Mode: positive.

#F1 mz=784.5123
(184.0734,50);(185.0771,11);(186.0773,2);(207.9982,100) = C3H8NNaO6P+;(222.0143,2);(236.0299,3);(244.8959,46);(562.5167,3);(577.5176,14) = C35H70NaO4+;(599.5005,4) = C37H68NaO4+;(664.4649,60);(686.4479,23);(697.4766,2);(712.7471,7);(766.4132,4);(784.5071,14) = C40H76NNaO10P+ precursor
Best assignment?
Ion formula probably C40H76NNaO10P+. Likely class: Glycerophospholipids. Estimated probability 0.63. Eluted at 761 s.

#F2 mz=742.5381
(72.0814,7) = C4H10N+;(170.0577,26) = C4H13NO4P+;(313.2733,3);(573.4875,100) = C37H65O4+;(599.5043,5) = C39H67O4+;(601.5093,2);(712.4853,2)
Which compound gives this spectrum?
Ion C41H77NO8P+, likely [M+H]+ of C41H76NO8P; structure open. Likely class: Glycerophospholipids. Estimated probability 0.99. Eluted at 754 s.
Structure candidates for C41H76NO8P [M+H]+, most likely first: CCCCCC=CCC=CCC=CCCCCC(=O)OCC(COP(=O)(O)OCCN(C)C)OC(=O)CCCCCCCCCCCCCCC 0.09; CCCCCC=CCC=CCCCCCCCC(=O)OC(COC(=O)CCCCCCCC=CCCCCCC)COP(=O)(O)OCCN(C)C 0.06; CCCCC=CCCCCCCCC(=O)OC(COC(=O)CCCCCCCCCC=CCC=CCCCCC)COP(=O)(O)OCCN(C)C 0.03; something else 0.82

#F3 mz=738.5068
(53.9632,2);(72.0813,22) = C4H10N+;(131.0856,2);(155.0102,8) = C3H8O5P+;(184.0733,100) = C5H15NO4P+;(293.2252,3);(311.2369,7) = C22H31O+;(313.2735,11) = C19H37O3+;(430.9749,2);(618.9811,2);(623.5035,49) = C37H70NO4P+•;(712.5529,8);(738.4973,16)
Which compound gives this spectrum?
Ion formula probably C41H73NO8P+. Likely class: Glycerophospholipids. Estimated probability 0.89. Eluted at 758 s.

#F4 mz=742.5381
(72.0813,8) = C4H10N+;(170.0576,28) = C4H13NO4P+;(313.2733,7) = C19H37O3+;(573.4874,100) = C37H65O4+;(599.5023,3)
What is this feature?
Ion C41H77NO8P+, likely [M+H]+ of C41H76NO8P; structure open. Likely class: Glycerophospholipids. Estimated probability 0.99. Eluted at 758 s.
Structure candidates for C41H76NO8P [M+H]+, most likely first: CCCCCC=CCC=CCC=CCCCCC(=O)OCC(COP(=O)(O)OCCN(C)C)OC(=O)CCCCCCCCCCCCCCC 0.09; CCCCCC=CCC=CCCCCCCCC(=O)OC(COC(=O)CCCCCCCC=CCCCCCC)COP(=O)(O)OCCN(C)C 0.06; CCCCC=CCCCCCCCC(=O)OC(COC(=O)CCCCCCCCCC=CCC=CCCCCC)COP(=O)(O)OCCN(C)C 0.03; something else 0.82

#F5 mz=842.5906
(60.0685,3);(72.9438,2);(102.8734,2);(116.9463,2);(184.0730,11) = C5H15NO4P+;(192.0034,23);(265.0199,21);(266.0035,27);(266.0210,5);(268.0941,17) = C9H19NO6P+;(268.7356,2);(274.9278,3);(342.3076,2);(532.6183,3);(577.5186,5) = C37H69O4+;(651.5303,9);(652.5378,17);(653.5408,100);(712.5581,9);(783.5094,4);(815.8833,2)
Annotation?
A weak lead: PC 38:4;O2, C46H84NO10P, [M+H]+. This scan alone may not settle the call. Estimated probability 0.66. Eluted at 760 s.

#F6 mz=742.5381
(72.0813,8) = C4H10N+;(170.0576,29) = C4H13NO4P+;(313.2734,4) = C19H37O3+;(546.7882,4);(573.4874,100) = C37H65O4+
Best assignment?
Ion C41H77NO8P+, likely [M+H]+ of C41H76NO8P; structure open. Likely class: Glycerophospholipids. Estimated probability 0.99. Eluted at 759 s.
Structure candidates for C41H76NO8P [M+H]+, most likely first: CCCCCC=CCC=CCC=CCCCCC(=O)OCC(COP(=O)(O)OCCN(C)C)OC(=O)CCCCCCCCCCCCCCC 0.09; CCCCCC=CCC=CCCCCCCCC(=O)OC(COC(=O)CCCCCCCC=CCCCCCC)COP(=O)(O)OCCN(C)C 0.06; CCCCC=CCCCCCCCC(=O)OC(COC(=O)CCCCCCCCCC=CCC=CCCCCC)COP(=O)(O)OCCN(C)C 0.03; something else 0.82

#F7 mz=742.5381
(72.0813,8) = C4H10N+;(170.0576,29) = C4H13NO4P+;(313.2733,6) = C19H37O3+;(573.4874,100) = C37H65O4+;(599.5043,4);(601.5101,2)
Identity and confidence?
Ion C41H77NO8P+, likely [M+H]+ of C41H76NO8P; structure open. Likely class: Glycerophospholipids. Estimated probability 0.99. Eluted at 755 s.
Structure candidates for C41H76NO8P [M+H]+, most likely first: CCCCCC=CCC=CCC=CCCCCC(=O)OCC(COP(=O)(O)OCCN(C)C)OC(=O)CCCCCCCCCCCCCCC 0.09; CCCCCC=CCC=CCCCCCCCC(=O)OC(COC(=O)CCCCCCCC=CCCCCCC)COP(=O)(O)OCCN(C)C 0.06; CCCCC=CCCCCCCCC(=O)OC(COC(=O)CCCCCCCCCC=CCC=CCCCCC)COP(=O)(O)OCCN(C)C 0.03; something else 0.82

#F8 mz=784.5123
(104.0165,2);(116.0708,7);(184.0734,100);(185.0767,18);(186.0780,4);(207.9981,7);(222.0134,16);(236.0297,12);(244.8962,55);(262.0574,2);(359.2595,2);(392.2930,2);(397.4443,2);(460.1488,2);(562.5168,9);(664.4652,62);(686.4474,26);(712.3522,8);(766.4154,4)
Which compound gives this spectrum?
Likely the lipid PS 36:4 (C42H74NO10P, [M+H]+). Eluted at 757 s.

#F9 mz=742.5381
(72.0812,6) = C4H10N+;(170.0576,22) = C4H13NO4P+;(313.2736,3);(546.7868,3);(573.4878,100) = C37H65O4+;(712.7194,3)
Best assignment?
Ion C41H77NO8P+, likely [M+H]+ of C41H76NO8P; structure open. Likely class: Glycerophospholipids. Estimated probability 0.98. Eluted at 762 s.
Structure candidates for C41H76NO8P [M+H]+, most likely first: CCCCCC=CCC=CCC=CCCCCC(=O)OCC(COP(=O)(O)OCCN(C)C)OC(=O)CCCCCCCCCCCCCCC 0.09; CCCCCC=CCC=CCCCCCCCC(=O)OC(COC(=O)CCCCCCCC=CCCCCCC)COP(=O)(O)OCCN(C)C 0.06; CCCCC=CCCCCCCCC(=O)OC(COC(=O)CCCCCCCCCC=CCC=CCCCCC)COP(=O)(O)OCCN(C)C 0.03; something else 0.82

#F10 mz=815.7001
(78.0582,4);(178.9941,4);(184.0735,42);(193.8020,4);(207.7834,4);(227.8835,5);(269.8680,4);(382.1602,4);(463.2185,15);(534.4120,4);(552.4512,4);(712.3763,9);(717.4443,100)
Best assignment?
Ion formula probably C47H96N2O6P+. Much of the strong signal is not assigned to this ion. Eluted at 757 s.

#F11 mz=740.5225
(58.9575,2);(146.9816,2);(184.0731,10) = C5H15NO4P+;(185.0762,3);(192.0034,4);(363.8474,2);(445.3868,2);(538.4000,3);(551.5026,35) = C35H67O4+;(557.4515,4);(599.5030,100) = C39H67O4+;(625.5145,11);(658.0190,3);(712.8134,5);(712.8841,5);(740.5139,4)
Annotation?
Ion formula probably C41H75NO8P+. Likely class: Glycerophospholipids. Estimated probability 0.74. Eluted at 756 s.

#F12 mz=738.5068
(72.0813,9) = C4H10N+;(184.0733,100) = C5H15NO4P+;(211.8990,13);(211.9134,18);(211.9232,5);(211.9321,4);(211.9409,4);(211.9492,4);(211.9579,3);(311.2365,2);(313.2737,2);(623.5045,15) = C37H70NO4P+•
What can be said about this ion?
Ion formula probably C41H73NO8P+. Likely class: Glycerophospholipids. Estimated probability 0.89. Eluted at 762 s.

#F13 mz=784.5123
(116.0708,8) = C5H10NO2+;(124.0759,2);(184.0733,100) = C5H15NO4P+;(185.0768,21);(186.0779,7);(207.9982,2);(222.0138,18);(236.0296,11);(244.8962,29);(359.2570,2);(392.2919,3);(562.5180,5);(664.4656,36);(686.4503,12);(712.6104,6);(766.4148,2)
Annotation?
Likely the lipid PS 36:4 (C42H74NO10P, [M+H]+). Estimated probability 0.87. Eluted at 753 s.

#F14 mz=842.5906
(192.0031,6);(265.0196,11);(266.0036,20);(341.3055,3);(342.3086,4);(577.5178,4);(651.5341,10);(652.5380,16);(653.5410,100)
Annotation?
Ion formula probably C46H85NO10P+. This scan alone may not settle the call. Estimated probability 0.70. Eluted at 756 s.

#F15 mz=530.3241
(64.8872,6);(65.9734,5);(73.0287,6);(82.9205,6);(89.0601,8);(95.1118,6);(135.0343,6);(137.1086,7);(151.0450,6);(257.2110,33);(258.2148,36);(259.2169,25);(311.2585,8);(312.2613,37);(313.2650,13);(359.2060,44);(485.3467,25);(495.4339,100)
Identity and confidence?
Small ions: 89.0601 C4H9O2+, 73.0287 C3H5O2+. Eluted at 763 s.

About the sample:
Organism or sample type: Saccharomyces cerevisiae
Mass spectrometer: Q Exactive
Method: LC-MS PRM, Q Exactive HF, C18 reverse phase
Material: yeast lipid extract spiked with target lipid standards
Project: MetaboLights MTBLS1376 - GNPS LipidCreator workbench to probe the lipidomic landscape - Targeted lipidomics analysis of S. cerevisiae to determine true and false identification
Tags: GNPS Metabolomics MetaboLights
